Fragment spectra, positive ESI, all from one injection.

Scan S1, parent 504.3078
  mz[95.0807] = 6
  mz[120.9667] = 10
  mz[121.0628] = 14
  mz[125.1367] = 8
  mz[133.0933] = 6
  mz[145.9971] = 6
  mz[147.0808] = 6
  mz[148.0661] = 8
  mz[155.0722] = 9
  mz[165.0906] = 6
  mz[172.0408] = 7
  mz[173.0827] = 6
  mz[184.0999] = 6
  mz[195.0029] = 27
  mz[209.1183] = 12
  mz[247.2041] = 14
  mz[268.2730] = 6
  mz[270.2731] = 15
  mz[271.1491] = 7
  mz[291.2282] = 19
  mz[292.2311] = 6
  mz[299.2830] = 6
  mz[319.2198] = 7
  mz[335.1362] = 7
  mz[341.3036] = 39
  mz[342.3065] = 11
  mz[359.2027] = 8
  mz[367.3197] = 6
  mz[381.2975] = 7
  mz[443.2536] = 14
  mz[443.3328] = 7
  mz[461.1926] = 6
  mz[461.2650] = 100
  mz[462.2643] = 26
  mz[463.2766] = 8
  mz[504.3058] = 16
Probably LPE 18:0, C23H48NO7P, as [M+Na]+. Estimated probability 0.74. RT 7.4 min.
Peak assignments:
504.3058 C23H48NNaO7P+ (precursor)
461.2650 C21H43NaO7P+
443.2536 C21H41NaO6P+
381.2975 C21H42NaO4+
367.3197 C21H44NaO3+
247.2041 C15H28NaO+
209.1183 C12H17O3+
195.0029 C3H9NaO6P+
165.0906 C10H13O2+
147.0808 C10H11O+
145.9971 C2H6NNaO3P+
121.0628 C6H10NaO+

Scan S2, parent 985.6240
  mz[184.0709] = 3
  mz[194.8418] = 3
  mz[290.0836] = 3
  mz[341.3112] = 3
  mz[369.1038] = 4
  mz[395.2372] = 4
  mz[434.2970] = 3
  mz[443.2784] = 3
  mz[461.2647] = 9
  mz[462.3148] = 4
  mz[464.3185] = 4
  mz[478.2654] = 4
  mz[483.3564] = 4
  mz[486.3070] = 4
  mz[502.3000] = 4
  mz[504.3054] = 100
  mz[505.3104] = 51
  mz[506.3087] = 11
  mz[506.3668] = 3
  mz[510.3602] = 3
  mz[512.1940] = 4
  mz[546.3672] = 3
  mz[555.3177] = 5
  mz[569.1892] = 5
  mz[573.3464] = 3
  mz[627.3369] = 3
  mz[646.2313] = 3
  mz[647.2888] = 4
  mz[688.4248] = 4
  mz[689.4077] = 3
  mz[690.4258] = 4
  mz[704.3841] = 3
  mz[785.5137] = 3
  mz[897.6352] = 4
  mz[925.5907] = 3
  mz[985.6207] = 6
A weak lead: LPE 18:0, C23H48NO7P, [2M+Na]+. This ion alone may not settle the call. Estimated probability 0.69. RT 7.4 min.
Peak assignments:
985.6207 C46H96N2NaO14P2+ (precursor)
569.1892 C18H39N2O14P2+

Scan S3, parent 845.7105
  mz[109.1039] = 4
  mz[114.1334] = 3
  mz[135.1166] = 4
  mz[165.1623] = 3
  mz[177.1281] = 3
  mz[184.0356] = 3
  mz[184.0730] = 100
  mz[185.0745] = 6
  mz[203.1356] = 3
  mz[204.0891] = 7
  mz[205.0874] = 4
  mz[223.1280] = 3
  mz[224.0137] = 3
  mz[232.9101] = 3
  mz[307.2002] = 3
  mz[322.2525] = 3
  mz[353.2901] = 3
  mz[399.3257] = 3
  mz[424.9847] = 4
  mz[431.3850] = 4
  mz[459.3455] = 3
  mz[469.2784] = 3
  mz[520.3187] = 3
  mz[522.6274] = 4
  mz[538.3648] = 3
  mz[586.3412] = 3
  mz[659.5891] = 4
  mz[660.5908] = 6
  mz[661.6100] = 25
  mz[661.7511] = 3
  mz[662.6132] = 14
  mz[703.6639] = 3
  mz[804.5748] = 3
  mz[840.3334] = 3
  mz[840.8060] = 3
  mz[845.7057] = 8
Probably PC O-40:2, C48H94NO7P, as [M+NH4]+. Estimated probability 0.74. RT 8.0 min.
Peak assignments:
845.7057 C48H98N2O7P+ (precursor)
659.5891 C38H80N2O4P+
431.3850 C24H51N2O4+

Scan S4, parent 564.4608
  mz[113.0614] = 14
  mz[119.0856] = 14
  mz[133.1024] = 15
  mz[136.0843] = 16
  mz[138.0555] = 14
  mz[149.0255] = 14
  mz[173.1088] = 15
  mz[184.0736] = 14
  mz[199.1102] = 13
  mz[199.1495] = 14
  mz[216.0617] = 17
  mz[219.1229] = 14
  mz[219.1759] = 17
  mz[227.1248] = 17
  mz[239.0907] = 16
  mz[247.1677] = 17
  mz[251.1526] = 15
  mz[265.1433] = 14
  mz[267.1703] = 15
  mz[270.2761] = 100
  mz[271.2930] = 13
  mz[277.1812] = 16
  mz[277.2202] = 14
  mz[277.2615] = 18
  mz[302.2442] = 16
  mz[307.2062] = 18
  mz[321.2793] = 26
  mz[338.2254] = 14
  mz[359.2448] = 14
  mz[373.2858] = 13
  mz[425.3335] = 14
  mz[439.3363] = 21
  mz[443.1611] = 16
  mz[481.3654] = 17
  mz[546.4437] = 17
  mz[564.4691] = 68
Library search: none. No formula scored well. By mass alone: 138.0555 C7H8NO2+, 119.0856 C9H11+. RT 8.1 min.

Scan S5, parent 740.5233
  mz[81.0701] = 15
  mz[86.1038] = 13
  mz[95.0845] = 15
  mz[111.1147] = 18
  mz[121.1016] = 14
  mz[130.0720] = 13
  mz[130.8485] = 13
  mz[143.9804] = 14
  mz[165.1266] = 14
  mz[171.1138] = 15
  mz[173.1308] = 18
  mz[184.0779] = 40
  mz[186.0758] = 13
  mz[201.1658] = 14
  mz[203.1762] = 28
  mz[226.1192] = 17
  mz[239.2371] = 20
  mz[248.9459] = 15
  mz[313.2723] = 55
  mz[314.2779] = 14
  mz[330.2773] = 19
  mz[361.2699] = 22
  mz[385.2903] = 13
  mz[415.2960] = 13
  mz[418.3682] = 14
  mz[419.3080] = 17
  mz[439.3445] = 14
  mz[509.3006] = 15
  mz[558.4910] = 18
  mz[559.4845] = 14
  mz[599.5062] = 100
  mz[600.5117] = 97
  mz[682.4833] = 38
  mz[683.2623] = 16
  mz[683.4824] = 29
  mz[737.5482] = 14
Composition C41H75NO8P+; not identified further. RT 8.5 min.

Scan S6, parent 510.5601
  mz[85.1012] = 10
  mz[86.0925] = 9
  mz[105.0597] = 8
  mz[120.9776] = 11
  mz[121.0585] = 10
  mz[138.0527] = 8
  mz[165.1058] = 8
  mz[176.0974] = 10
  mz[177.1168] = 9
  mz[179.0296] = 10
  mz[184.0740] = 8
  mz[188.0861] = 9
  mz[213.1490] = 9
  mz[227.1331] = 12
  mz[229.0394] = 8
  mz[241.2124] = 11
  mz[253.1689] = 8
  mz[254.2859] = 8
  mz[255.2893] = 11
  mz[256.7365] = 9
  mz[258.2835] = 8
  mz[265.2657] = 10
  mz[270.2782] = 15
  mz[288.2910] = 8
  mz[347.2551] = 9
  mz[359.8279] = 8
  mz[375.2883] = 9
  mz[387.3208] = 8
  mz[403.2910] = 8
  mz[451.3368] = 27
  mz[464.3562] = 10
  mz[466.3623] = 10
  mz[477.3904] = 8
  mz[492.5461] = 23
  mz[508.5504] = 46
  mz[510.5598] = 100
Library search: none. No formula scored well. By mass alone: 85.1012 C6H13+. RT 8.7 min.

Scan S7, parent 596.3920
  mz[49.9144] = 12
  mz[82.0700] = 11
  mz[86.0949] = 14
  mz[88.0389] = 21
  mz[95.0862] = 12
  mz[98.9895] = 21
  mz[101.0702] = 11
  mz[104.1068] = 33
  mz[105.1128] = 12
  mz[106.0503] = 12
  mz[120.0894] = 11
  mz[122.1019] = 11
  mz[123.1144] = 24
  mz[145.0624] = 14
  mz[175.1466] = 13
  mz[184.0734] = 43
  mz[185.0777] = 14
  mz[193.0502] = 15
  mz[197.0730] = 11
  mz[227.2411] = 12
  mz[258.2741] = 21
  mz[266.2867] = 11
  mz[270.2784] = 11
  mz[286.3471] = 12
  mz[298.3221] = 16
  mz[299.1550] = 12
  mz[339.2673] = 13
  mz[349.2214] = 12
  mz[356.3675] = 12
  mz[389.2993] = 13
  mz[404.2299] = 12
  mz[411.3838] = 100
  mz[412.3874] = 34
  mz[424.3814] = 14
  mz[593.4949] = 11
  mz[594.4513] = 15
Ion formula probably C29H59NO9P+. RT 9.6 min.

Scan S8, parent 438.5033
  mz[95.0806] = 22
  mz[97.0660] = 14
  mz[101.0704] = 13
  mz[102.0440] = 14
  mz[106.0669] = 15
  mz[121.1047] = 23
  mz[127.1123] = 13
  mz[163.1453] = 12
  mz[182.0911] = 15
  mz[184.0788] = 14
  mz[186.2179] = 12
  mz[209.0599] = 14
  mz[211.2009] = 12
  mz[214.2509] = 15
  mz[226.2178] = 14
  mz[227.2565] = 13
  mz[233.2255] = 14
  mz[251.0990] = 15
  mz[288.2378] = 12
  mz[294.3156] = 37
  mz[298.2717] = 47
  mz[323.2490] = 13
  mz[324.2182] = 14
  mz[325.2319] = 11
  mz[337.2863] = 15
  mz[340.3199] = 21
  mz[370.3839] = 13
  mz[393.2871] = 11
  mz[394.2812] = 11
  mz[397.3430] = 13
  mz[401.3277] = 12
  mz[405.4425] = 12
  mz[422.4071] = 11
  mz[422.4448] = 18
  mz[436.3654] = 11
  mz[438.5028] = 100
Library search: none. No formula scored well. By mass alone: 127.1123 C8H15O+, 101.0704 C4H9N2O+. RT 9.6 min.

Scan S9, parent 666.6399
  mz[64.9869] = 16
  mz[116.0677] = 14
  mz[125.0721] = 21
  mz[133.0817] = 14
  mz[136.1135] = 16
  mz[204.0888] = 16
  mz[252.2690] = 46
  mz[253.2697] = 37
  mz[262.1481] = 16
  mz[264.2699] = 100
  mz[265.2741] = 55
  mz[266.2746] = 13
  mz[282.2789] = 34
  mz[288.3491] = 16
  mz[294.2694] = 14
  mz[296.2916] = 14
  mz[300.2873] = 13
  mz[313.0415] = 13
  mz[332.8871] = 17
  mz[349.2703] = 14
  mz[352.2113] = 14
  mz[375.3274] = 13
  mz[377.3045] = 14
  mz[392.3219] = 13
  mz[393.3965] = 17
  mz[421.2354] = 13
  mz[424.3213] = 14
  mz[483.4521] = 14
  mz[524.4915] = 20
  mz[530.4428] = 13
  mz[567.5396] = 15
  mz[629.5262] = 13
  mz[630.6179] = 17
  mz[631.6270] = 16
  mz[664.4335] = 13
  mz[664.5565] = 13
Probably Cer 42:1;O3, C42H83NO4, as [M+H]+. RT 9.6 min.

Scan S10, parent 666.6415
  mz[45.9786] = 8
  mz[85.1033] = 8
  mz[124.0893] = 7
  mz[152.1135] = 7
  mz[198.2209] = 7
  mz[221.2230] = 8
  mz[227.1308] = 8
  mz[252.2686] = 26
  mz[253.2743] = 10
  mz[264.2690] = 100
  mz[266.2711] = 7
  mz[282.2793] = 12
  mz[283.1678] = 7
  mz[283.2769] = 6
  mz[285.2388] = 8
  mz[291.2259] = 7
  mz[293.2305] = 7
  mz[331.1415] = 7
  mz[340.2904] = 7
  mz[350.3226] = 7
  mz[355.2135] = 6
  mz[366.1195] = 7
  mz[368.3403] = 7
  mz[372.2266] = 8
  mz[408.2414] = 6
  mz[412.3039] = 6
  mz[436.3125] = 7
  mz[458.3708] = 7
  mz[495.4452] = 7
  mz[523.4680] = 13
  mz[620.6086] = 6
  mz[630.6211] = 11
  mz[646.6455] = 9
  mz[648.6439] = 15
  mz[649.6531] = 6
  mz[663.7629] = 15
Probably Cer 42:1;O3, C42H83NO4, as [M+H]+. Estimated probability 0.74. RT 10.0 min.
Peak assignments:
630.6211 C42H80NO2+
282.2793 C18H36NO+
264.2690 C18H34N+
252.2686 C17H34N+

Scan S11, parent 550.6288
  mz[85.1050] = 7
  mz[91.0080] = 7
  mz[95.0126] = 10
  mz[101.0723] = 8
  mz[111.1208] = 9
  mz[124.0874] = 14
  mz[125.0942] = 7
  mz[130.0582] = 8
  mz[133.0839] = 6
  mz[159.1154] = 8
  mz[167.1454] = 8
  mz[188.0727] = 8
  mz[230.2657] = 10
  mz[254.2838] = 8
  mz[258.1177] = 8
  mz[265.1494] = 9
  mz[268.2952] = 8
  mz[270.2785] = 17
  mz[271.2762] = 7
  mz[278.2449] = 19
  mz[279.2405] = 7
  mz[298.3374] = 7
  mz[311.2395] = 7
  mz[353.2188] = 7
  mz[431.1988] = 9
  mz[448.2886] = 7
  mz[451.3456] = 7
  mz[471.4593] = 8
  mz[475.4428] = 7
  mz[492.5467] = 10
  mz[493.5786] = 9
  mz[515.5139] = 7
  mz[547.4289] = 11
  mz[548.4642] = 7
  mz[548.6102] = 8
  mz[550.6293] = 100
Ion formula probably C38H80N+. RT 10.1 min.

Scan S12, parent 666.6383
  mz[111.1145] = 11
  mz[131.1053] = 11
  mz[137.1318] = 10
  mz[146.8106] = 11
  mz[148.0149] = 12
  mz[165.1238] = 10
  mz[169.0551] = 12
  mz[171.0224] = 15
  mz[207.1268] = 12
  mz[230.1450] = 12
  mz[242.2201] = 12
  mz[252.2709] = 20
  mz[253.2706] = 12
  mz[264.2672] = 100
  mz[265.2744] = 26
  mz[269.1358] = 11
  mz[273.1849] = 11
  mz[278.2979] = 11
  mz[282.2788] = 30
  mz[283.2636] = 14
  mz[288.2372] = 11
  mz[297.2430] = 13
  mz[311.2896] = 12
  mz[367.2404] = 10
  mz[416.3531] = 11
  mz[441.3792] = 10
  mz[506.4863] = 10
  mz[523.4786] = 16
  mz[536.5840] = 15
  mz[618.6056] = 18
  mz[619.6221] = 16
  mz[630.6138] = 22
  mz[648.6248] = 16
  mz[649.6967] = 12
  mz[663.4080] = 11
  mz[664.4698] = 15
Ion formula probably C42H84NO4+. RT 10.5 min.

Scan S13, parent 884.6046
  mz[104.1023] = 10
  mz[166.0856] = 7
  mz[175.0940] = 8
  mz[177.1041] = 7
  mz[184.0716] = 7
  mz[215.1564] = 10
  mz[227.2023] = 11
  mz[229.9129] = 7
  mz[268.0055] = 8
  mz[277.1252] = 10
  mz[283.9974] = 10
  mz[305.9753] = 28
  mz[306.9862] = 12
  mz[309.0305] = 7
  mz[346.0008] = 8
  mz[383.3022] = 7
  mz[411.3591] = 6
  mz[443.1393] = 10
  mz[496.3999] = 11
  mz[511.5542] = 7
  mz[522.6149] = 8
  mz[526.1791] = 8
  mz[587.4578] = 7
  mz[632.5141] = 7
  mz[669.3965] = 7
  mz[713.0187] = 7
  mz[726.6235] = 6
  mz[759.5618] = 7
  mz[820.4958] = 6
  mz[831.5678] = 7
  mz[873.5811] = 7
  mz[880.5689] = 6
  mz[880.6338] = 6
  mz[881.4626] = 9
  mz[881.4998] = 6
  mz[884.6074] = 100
Composition C46H87NNaO13+; not identified further. This ion alone may not settle the call. RT 10.7 min.

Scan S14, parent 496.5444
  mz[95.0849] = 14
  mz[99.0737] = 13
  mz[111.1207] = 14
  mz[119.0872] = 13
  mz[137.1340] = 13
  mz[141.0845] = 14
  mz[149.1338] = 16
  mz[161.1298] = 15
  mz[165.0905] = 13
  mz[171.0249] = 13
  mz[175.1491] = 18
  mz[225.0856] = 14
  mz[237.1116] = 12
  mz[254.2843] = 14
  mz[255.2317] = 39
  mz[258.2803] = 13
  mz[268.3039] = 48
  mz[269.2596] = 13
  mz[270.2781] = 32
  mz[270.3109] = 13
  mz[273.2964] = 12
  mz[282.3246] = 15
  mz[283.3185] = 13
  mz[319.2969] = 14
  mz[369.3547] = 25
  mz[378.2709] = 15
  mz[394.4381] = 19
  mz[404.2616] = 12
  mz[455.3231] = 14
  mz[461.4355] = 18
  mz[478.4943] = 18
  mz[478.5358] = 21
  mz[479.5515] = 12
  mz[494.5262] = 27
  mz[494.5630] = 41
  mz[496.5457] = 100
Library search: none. No formula scored well. Losses from the precursor: H2O to 478.5358. By mass alone: 95.0849 C7H11+. RT 11.6 min.

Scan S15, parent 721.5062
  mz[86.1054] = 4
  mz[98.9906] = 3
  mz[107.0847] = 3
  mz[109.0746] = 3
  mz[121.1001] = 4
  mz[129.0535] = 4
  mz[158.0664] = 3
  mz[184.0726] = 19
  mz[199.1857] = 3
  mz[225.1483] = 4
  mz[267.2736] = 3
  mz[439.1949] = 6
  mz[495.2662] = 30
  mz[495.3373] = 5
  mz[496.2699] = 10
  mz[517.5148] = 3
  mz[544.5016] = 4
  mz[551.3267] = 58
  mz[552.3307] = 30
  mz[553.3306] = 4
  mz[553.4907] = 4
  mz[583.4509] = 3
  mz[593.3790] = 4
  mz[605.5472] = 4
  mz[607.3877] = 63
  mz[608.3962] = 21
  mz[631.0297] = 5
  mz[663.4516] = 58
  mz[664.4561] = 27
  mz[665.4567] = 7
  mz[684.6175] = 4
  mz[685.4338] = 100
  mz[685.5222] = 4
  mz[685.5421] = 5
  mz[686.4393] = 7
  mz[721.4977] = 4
Ion formula probably C44H70N2O4P+. This ion alone may not settle the call. RT 11.6 min.

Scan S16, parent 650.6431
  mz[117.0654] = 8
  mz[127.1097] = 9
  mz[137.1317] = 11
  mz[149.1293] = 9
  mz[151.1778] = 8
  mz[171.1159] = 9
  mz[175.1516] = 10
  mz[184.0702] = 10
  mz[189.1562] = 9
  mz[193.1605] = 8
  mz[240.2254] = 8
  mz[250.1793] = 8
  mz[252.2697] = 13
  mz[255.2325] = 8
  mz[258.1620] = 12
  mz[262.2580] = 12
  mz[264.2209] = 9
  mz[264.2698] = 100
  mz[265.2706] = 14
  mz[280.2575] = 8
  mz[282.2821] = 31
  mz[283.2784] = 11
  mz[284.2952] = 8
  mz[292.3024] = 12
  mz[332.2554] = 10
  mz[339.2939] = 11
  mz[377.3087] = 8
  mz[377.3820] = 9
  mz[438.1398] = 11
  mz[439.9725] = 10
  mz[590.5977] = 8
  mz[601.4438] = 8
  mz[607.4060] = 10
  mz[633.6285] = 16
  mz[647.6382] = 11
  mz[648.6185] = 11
Ion C42H84NO3+, likely [M+H]+ of C42H83NO3; structure open. RT 11.8 min.

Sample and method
Organism: Homo sapiens sputum microbiota with fermented food microbes
Acquired on: maXis
Material: cystic fibrosis sputum
Treatment: co-culture with fermented food FF12
Study: CF Sputum vs. Food
Accession: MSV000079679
